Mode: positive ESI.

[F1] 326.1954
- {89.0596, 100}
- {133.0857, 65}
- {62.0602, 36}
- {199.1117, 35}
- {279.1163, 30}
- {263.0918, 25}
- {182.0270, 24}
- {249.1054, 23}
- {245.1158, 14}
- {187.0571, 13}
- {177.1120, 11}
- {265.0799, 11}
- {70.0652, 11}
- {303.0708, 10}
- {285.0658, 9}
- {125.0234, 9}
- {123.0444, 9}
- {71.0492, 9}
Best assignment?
Ion formula probably C17H28NO5+. Eluted at 2.4 min.
Fragment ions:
245.1158 C15H17O3+
199.1117 C14H15O+
125.0234 C6H5O3+
123.0444 C7H7O2+
71.0492 C4H7O+
70.0652 C4H8N+
62.0602 C2H8NO+

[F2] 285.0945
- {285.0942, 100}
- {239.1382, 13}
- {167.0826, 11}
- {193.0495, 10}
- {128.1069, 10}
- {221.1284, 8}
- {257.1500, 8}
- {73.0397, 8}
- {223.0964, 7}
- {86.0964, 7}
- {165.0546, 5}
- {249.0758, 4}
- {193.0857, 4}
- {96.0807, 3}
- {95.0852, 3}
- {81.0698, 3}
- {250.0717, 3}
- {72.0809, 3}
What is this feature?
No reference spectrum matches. No confident formula. By mass alone: 96.0807 C6H10N+, 95.0852 C7H11+, 81.0698 C6H9+, 73.0397 C2H5N2O+, 72.0809 C4H10N+. Eluted at 2.4 min.

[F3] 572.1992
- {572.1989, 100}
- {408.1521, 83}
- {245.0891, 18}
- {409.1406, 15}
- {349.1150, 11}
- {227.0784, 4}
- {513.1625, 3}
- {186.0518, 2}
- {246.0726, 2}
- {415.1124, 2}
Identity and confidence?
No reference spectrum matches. Tentative formulas, best first: C29H31N3NaO8+ (score 0.42, explains 100%); C24H35N3O11P+ (score 0.16, explains 100%). Eluted at 2.5 min.

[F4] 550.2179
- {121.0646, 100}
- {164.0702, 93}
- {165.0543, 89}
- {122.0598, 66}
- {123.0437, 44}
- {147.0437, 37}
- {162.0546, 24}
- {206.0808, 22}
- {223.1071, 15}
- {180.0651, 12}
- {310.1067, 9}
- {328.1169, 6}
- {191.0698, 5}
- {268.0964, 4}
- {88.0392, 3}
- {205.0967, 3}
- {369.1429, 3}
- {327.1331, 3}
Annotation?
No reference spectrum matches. No confident formula. By mass alone: 123.0437 C7H7O2+, 122.0598 C7H8NO+, 121.0646 C8H9O+. Eluted at 2.5 min.

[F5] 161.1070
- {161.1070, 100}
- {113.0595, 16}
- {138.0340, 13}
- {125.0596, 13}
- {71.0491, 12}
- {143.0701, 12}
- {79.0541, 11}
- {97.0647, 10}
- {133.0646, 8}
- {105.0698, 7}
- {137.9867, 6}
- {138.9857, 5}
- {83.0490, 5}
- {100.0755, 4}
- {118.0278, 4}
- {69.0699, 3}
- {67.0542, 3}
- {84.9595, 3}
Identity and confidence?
Ion formula probably C10H13N2+. Possibly formed in the source. Eluted at 2.5 min.

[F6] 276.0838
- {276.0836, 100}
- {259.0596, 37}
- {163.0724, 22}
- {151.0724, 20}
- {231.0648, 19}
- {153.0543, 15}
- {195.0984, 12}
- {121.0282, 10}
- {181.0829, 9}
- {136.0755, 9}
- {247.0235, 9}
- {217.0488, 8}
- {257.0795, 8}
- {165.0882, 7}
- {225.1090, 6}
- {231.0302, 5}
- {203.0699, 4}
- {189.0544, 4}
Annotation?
Likely formula C12H15NO5 ([M+Na]+, ion C12H15NNaO5+). Eluted at 2.6 min.

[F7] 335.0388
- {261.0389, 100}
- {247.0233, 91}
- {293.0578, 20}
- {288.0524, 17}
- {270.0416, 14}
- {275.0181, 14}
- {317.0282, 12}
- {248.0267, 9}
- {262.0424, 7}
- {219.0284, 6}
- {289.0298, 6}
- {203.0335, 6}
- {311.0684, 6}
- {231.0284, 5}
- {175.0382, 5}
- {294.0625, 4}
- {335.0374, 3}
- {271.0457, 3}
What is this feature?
Likely formula C15H10O9 ([M+H]+, ion C15H11O9+). Eluted at 2.6 min.
Fragment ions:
335.0374 precursor
317.0282 C15H9O8+
275.0181 C13H7O7+
261.0389 C13H9O6+
247.0233 C12H7O6+
231.0284 C12H7O5+
219.0284 C11H7O5+
203.0335 C11H7O4+
175.0382 C10H7O3+

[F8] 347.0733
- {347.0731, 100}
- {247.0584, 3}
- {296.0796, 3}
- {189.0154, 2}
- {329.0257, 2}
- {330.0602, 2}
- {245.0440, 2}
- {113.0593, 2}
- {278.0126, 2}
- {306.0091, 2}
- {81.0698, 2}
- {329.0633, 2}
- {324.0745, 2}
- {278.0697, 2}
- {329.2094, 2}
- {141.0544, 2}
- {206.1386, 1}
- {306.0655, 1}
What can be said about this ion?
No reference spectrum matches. No confident formula. Losses from the precursor: H2O to 329.0633. By mass alone: 141.0544 C7H9O3+, 113.0593 C6H9O2+, 81.0698 C6H9+. Eluted at 2.6 min.

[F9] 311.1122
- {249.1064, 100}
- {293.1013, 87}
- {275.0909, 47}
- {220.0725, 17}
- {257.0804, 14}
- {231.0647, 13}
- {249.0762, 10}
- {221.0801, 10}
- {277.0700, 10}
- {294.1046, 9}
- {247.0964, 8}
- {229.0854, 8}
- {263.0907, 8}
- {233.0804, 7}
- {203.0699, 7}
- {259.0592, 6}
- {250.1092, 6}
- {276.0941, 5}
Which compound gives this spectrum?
Ion formula probably C15H19O7+. Eluted at 2.7 min.
Fragment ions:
293.1013 C15H17O6+
277.0700 C14H13O6+
275.0909 C15H15O5+
263.0907 C14H15O5+
259.0592 C14H11O5+
257.0804 C15H13O4+
249.0762 C13H13O5+
247.0964 C14H15O4+
233.0804 C13H13O4+
231.0647 C13H11O4+
229.0854 C14H13O3+
221.0801 C12H13O4+
220.0725 C12H12O4+•
203.0699 C12H11O3+

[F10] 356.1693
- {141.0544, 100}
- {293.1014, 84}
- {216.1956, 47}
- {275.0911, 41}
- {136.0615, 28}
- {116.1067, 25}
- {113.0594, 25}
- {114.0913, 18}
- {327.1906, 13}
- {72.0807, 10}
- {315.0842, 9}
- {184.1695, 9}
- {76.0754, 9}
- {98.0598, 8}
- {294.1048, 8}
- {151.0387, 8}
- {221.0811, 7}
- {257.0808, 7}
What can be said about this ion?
Ion formula probably C17H26NO7+. Eluted at 2.7 min.
Fragment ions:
293.1014 C15H17O6+
275.0911 C15H15O5+
257.0808 C15H13O4+
221.0811 C12H13O4+
184.1695 C11H22NO+
151.0387 C8H7O3+
141.0544 C7H9O3+
116.1067 C6H14NO+
114.0913 C6H12NO+
113.0594 C6H9O2+
98.0598 C5H8NO+
76.0754 C3H10NO+
72.0807 C4H10N+

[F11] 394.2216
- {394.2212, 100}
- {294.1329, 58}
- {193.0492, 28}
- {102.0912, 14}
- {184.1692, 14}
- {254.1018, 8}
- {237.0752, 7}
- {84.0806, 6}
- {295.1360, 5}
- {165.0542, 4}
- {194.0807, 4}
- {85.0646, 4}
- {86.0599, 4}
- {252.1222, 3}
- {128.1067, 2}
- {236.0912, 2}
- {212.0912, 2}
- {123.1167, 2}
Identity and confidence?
Ion formula probably C21H32NO6+. Eluted at 2.7 min.
Fragment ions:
394.2212 precursor
294.1329 C15H20NO5+
254.1018 C12H16NO5+
252.1222 C13H18NO4+
237.0752 C12H13O5+
236.0912 C12H14NO4+
194.0807 C10H12NO3+
193.0492 C10H9O4+
184.1692 C11H22NO+
165.0542 C9H9O3+
128.1067 C7H14NO+
102.0912 C5H12NO+
86.0599 C4H8NO+
85.0646 C5H9O+
84.0806 C5H10N+

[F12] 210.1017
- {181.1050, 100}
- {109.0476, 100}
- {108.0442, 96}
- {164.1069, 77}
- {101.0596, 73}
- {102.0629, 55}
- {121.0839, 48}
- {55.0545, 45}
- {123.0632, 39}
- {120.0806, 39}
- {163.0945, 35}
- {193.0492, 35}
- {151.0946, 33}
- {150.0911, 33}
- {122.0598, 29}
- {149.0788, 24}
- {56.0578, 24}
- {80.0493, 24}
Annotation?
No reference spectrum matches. No confident formula. By mass alone: 164.1069 C10H14NO+, 120.0806 C8H10N+, 101.0596 C5H9O2+, 80.0493 C5H6N+, 55.0545 C4H7+. Eluted at 2.8 min.

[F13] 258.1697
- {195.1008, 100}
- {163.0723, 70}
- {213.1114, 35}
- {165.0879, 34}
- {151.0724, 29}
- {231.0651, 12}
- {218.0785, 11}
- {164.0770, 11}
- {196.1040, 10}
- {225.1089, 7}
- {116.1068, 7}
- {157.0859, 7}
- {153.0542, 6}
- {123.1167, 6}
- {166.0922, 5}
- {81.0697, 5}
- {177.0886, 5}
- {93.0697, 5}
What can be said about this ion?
Ion formula probably C13H24NO4+. Much of the strong signal is not assigned to this ion. Eluted at 2.9 min.

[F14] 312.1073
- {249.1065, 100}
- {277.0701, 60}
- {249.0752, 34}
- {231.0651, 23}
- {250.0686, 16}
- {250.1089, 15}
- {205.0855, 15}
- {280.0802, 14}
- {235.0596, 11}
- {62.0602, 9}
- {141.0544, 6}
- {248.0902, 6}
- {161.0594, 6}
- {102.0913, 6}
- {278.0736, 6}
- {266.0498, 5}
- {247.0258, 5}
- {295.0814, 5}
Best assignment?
The ion is C14H18NO7+. Eluted at 2.9 min.
Fragment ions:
295.0814 C14H15O7+
280.0802 C13H14NO6+
277.0701 C14H13O6+
249.0752 C13H13O5+
235.0596 C12H11O5+
231.0651 C13H11O4+
205.0855 C12H13O3+
161.0594 C10H9O2+
141.0544 C7H9O3+
102.0913 C5H12NO+
62.0602 C2H8NO+

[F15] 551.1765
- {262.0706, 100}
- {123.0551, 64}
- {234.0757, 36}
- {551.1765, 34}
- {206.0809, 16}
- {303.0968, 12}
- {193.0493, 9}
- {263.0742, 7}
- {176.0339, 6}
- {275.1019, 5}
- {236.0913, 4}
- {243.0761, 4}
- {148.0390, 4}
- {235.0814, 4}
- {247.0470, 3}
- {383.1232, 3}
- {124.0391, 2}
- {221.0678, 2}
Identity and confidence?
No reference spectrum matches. Tentative formulas, best first: C27H27N4O9+ (score 0.13, explains 100%). By mass alone: 123.0551 C6H7N2O+. Eluted at 3.0 min.

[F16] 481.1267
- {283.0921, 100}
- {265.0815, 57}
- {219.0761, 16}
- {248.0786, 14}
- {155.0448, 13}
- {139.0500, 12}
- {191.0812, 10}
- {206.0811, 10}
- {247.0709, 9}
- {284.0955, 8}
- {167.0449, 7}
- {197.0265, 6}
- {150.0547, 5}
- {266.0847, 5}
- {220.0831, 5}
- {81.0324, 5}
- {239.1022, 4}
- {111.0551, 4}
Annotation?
Reads as metal adduct ion. Eluted at 3.0 min.

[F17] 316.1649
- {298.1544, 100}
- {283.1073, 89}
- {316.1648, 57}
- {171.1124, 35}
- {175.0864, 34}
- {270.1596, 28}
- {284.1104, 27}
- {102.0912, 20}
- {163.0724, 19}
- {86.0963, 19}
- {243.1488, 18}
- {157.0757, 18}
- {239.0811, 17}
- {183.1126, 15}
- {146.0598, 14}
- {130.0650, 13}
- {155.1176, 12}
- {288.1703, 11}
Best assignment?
[M+H]+ of C17H21N3O3; a weak lead is CC(C)CC1NC(=O)C2CC3(O)c4ccccc4NC3N2C1=O or something close to it. Class: Indoles and derivatives. Eluted at 3.0 min.
Fragment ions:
316.1648 precursor
298.1544 C17H20N3O2+
288.1703 C16H22N3O2+
270.1596 C16H20N3O+
243.1488 C15H19N2O+
239.0811 C14H11N2O2+
183.1126 C9H15N2O2+
175.0864 C10H11N2O+
171.1124 C8H15N2O2+
157.0757 C10H9N2+
155.1176 C8H15N2O+
146.0598 C9H8NO+
130.0650 C9H8N+
102.0912 C5H12NO+
86.0963 C5H12N+
Ranked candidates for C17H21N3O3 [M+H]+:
CC(C)CC1NC(=O)C2CC3(O)c4ccccc4NC3N2C1=O (54%)
CCC(C)C1NC(=O)C2CC3(O)c4ccccc4NC3N2C1=O (in silico) (8%)
none of these (38%)

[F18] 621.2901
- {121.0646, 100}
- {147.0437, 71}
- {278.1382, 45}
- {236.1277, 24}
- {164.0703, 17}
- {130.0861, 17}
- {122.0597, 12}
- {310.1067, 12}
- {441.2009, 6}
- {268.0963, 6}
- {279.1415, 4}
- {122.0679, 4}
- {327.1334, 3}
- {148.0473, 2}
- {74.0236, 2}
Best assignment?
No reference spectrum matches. Tentative formulas, best first: C33H41N4O8+ (score 0.37, explains 98%). By mass alone: 130.0861 C6H12NO2+, 122.0597 C7H8NO+, 121.0646 C8H9O+. Eluted at 3.0 min.

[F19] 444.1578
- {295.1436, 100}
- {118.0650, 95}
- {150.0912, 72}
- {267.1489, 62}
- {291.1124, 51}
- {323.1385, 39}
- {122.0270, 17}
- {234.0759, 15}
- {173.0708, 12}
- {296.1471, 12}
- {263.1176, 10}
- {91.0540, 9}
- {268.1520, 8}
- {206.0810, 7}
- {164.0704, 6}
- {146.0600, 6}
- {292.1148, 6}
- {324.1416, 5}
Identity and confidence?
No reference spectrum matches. Tentative formulas, best first: C22H26N3O5S+ (score 0.83, explains 92%). If right, neutral C22H25N3O5S, [M+H]+. Under C22H26N3O5S+: main product ions: 323.1385 C19H19N2O3+, 295.1436 C18H19N2O2+, 291.1124 C18H15N2O2+, 267.1489 C17H19N2O+, 263.1176 C17H15N2O+, 234.0759 C12H12NO4+, 206.0810 C11H12NO3+, 173.0708 C10H9N2O+, 164.0704 C9H10NO2+, 150.0912 C9H12NO+, 146.0600 C9H8NO+, 122.0270 C3H8NO2S+, 118.0650 C8H8N+, 91.0540 C7H7+. Eluted at 3.0 min.

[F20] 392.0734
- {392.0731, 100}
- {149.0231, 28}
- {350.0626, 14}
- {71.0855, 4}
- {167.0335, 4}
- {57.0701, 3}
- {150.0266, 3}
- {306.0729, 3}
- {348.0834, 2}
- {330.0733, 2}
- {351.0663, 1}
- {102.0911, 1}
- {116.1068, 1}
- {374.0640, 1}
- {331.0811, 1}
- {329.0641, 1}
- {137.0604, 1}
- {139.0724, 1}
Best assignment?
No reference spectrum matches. Tentative formulas, best first: C19H15NNaO7+ (score 0.82, explains 88%); C15H19ClNO9+ (score 0.10, explains 85%). If right, neutral C19H15NO7, [M+Na]+. Under C19H15NNaO7+: fragment formulas: 350.0626 C17H13NNaO6+, 348.0834 C18H15NNaO5+, 330.0733 C18H13NNaO4+, 306.0729 C16H13NNaO4+, 167.0335 C8H7O4+, 149.0231 C8H5O3+. Losses from the precursor: C2H2O to 350.0626. Eluted at 3.1 min.

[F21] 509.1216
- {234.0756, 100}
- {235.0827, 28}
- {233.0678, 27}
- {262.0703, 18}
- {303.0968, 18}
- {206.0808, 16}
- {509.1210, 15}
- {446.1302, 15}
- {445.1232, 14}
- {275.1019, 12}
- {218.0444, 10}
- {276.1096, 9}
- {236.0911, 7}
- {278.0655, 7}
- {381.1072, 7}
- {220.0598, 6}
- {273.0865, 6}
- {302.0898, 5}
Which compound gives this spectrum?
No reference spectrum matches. Tentative formulas, best first: C22H25N2O10S+ (score 0.55, explains 100%). If right, neutral C22H24N2O10S, [M+H]+. Under C22H25N2O10S+: fragments: 445.1232 C21H21N2O9+, 381.1072 C20H17N2O6+, 303.0968 C15H15N2O5+, 278.0655 C13H12NO6+, 275.1019 C14H15N2O4+, 273.0865 C14H13N2O4+, 262.0703 C13H12NO5+, 236.0911 C12H14NO4+, 234.0756 C12H12NO4+, 220.0598 C11H10NO4+, 218.0444 C11H8NO4+, 206.0808 C11H12NO3+. Eluted at 3.1 min.

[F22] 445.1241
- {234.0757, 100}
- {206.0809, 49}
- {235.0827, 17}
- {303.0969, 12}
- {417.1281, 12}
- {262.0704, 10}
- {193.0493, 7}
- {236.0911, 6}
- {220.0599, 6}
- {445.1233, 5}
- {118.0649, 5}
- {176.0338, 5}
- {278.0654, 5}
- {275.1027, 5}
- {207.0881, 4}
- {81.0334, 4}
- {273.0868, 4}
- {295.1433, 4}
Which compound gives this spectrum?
Likely formula C21H20N2O9 ([M+H]+, ion C21H21N2O9+). Class: Coumarins and derivatives. Eluted at 3.1 min.
Fragment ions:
445.1233 precursor
417.1281 C20H21N2O8+
303.0969 C15H15N2O5+
295.1433 C18H19N2O2+
278.0654 C13H12NO6+
275.1027 C14H15N2O4+
273.0868 C14H13N2O4+
262.0704 C13H12NO5+
236.0911 C12H14NO4+
235.0827 C12H13NO4+•
234.0757 C12H12NO4+
220.0599 C11H10NO4+
206.0809 C11H12NO3+
193.0493 C10H9O4+
176.0338 C9H6NO3+
118.0649 C8H8N+
81.0334 C5H5O+

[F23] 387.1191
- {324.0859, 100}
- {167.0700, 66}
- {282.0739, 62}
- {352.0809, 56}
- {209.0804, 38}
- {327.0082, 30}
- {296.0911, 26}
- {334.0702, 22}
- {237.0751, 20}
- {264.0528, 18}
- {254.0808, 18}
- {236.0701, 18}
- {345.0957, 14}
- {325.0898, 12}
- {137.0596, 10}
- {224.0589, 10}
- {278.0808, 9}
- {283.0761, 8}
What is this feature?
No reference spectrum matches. Tentative formulas, best first: C19H19N2O7+ (score 0.09, explains 85%). By mass alone: 137.0596 C8H9O2+. Eluted at 3.1 min.

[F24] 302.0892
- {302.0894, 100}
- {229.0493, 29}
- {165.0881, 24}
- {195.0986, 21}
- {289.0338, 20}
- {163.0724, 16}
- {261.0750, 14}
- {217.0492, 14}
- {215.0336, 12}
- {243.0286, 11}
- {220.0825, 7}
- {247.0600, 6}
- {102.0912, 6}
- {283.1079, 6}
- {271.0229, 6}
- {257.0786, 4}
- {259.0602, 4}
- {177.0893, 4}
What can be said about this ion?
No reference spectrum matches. No confident formula. By mass alone: 102.0912 C5H12NO+. Eluted at 3.2 min.

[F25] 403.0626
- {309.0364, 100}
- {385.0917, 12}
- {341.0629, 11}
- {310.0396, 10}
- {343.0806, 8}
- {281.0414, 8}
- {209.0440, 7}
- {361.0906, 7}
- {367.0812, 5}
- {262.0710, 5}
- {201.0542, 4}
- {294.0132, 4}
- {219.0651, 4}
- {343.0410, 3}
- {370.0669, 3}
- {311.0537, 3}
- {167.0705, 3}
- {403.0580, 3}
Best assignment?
Ion formula probably C17H16NaO10+. Eluted at 3.2 min.
Fragment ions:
341.0629 C16H14NaO7+
309.0364 C15H10NaO6+
281.0414 C14H10NaO5+
209.0440 C10H9O5+
201.0542 C12H9O3+

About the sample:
Species named by the depositors: Alternaria
Mass spectrometer: Q Exactive
Extract: ethyl acetate
Time: 3 weeks
Method: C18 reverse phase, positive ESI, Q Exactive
Material: fungal culture extract
Study: Chemical and Genetic Fungal Diversity
Keywords: LCMS, ALTERNARIA
